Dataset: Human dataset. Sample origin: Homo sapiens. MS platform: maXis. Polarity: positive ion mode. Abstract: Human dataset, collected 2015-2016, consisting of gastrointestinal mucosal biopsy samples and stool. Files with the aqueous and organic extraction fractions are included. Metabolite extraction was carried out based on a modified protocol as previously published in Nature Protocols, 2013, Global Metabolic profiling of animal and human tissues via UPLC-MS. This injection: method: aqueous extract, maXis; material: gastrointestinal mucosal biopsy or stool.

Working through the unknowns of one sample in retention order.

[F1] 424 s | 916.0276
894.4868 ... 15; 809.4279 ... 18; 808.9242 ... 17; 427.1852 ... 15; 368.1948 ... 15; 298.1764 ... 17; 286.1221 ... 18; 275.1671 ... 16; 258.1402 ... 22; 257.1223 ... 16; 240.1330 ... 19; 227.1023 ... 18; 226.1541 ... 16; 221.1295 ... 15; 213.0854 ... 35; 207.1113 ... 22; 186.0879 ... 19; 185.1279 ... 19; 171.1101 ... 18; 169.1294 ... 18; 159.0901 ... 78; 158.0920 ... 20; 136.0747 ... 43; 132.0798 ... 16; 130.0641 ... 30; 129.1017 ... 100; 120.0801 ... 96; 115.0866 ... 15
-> By mass alone: 115.0866 C5H11N2O+.

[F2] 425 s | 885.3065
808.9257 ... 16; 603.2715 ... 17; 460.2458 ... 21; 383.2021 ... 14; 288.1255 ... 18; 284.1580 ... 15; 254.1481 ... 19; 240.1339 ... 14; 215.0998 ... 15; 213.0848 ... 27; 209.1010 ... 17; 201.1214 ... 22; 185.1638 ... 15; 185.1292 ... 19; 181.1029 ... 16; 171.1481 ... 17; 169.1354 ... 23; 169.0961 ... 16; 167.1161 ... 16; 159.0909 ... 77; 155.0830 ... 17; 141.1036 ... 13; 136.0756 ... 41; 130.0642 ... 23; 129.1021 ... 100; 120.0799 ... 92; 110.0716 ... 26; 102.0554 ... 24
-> By mass alone: 102.0554 C4H8NO2+.

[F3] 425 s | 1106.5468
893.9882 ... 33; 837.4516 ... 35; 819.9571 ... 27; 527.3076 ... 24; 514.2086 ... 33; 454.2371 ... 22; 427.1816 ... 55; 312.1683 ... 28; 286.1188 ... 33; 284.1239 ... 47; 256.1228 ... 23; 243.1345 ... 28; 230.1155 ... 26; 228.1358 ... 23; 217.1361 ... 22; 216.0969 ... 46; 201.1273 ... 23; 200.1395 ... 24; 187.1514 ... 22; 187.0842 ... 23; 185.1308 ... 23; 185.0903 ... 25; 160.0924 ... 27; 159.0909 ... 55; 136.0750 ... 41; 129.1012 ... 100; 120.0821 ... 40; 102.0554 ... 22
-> By mass alone: 102.0554 C4H8NO2+.

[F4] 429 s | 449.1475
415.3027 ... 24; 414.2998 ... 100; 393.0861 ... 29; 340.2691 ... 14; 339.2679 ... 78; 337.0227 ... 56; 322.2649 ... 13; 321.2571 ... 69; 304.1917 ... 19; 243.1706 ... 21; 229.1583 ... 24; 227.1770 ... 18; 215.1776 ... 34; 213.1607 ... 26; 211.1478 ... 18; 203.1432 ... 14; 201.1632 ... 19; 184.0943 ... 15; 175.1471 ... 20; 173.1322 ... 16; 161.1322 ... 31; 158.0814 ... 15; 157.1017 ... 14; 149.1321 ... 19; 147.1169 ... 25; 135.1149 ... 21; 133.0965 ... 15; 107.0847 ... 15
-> Neutral losses: C4H8 to 393.0861. By mass alone: 173.1322 C13H17+, 161.1322 C12H17+, 157.1017 C12H13+, 149.1321 C11H17+, 147.1169 C11H15+.

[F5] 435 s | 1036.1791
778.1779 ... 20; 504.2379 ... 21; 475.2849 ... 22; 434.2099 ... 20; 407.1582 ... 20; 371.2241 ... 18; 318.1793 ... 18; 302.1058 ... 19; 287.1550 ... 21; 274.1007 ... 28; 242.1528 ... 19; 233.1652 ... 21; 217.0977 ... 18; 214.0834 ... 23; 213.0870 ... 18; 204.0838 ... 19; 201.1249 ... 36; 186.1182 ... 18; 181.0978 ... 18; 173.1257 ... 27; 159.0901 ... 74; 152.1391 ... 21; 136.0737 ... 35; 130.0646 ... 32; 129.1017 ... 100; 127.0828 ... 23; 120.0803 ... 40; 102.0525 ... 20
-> By mass alone: 130.0646 C9H8N+, 120.0803 C8H10N+.

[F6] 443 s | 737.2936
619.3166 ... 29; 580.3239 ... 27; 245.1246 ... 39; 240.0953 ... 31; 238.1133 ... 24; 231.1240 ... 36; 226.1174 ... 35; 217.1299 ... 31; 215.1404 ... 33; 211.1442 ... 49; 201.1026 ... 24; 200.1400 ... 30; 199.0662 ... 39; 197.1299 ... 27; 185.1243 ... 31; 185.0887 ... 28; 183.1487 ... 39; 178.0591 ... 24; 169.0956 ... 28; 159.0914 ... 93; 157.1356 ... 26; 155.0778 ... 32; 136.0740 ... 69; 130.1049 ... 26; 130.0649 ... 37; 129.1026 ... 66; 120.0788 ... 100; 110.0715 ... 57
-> By mass alone: 130.0649 C9H8N+.

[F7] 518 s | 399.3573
393.9767 ... 5; 375.9585 ... 5; 373.9631 ... 5; 353.9593 ... 5; 334.9377 ... 5; 311.9406 ... 5; 298.2955 ... 8; 297.2955 ... 22; 296.2941 ... 100 [C19H38NO+]; 290.9445 ... 4; 271.9308 ... 5; 270.9242 ... 5; 247.9284 ... 6; 237.9872 ... 4; 184.0712 ... 5; 150.1304 ... 5; 144.1001 ... 5 [C7H14NO2+]; 131.9733 ... 6; 119.9522 ... 6; 117.9589 ... 10; 116.9696 ... 11; 115.9626 ... 13
-> C23H47N2O3+; most likely C23H46N2O3 as [M+H]+. No structure assigned. Likely class: Carboxylic acids and derivatives.
Structure candidates for C23H46N2O3 [M+H]+, most likely first: 0.47 pendecamaine, CCCCCCCCCCCCCCCC(=O)NCCC[N+](C)(C)CC(=O)[O-]; 0.53 none of these

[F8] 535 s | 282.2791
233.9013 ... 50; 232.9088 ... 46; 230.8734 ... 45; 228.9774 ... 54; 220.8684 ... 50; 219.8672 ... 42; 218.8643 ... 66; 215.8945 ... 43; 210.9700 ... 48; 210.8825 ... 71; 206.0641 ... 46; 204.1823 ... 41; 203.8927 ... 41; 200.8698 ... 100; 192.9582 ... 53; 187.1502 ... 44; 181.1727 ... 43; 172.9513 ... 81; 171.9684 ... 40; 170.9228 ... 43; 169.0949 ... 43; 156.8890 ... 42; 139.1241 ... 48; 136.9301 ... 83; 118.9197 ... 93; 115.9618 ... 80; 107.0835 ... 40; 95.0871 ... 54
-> Ion formula probably C18H36NO+. Some main peaks are unassigned, so the spectrum may be mixed.

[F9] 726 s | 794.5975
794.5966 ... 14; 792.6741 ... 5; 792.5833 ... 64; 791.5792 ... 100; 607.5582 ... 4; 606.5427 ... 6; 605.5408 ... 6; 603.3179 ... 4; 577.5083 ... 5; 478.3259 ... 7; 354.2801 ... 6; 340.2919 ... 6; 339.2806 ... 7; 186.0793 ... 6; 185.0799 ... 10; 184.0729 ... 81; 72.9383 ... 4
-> Composition C46H85NO7P+; not identified further. This scan alone may not settle the call.

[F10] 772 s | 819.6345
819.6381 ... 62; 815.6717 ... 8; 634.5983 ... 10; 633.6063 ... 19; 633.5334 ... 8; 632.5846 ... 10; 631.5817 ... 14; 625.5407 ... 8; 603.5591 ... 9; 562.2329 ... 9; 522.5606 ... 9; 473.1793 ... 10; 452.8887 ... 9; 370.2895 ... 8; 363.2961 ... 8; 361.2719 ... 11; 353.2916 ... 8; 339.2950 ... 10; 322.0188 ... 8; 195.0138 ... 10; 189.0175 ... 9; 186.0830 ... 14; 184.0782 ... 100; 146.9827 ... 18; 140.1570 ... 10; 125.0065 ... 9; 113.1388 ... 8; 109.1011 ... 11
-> Ion formula probably C48H88N2O6P+.

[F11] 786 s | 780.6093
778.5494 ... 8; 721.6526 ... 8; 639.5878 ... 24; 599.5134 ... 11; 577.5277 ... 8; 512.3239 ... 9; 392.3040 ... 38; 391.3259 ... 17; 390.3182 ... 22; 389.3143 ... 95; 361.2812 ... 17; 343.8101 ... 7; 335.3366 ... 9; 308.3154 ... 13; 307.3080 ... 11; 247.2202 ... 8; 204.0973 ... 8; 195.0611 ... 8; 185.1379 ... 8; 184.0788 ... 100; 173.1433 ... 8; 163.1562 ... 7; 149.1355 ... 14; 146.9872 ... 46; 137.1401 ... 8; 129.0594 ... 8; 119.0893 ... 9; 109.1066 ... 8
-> Neutral losses: C2H8NO4P to 639.5878. By mass alone: 163.1562 C6H19N4O+.

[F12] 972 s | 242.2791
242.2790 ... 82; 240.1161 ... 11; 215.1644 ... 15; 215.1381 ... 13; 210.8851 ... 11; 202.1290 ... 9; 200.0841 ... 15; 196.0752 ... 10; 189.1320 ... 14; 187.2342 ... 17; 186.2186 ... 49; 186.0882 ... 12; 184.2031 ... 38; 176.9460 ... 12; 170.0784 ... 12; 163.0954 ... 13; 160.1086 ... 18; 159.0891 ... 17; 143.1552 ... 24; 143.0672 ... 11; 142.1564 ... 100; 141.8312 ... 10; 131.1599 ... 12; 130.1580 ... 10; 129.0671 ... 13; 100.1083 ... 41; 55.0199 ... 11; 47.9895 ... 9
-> No annotation.
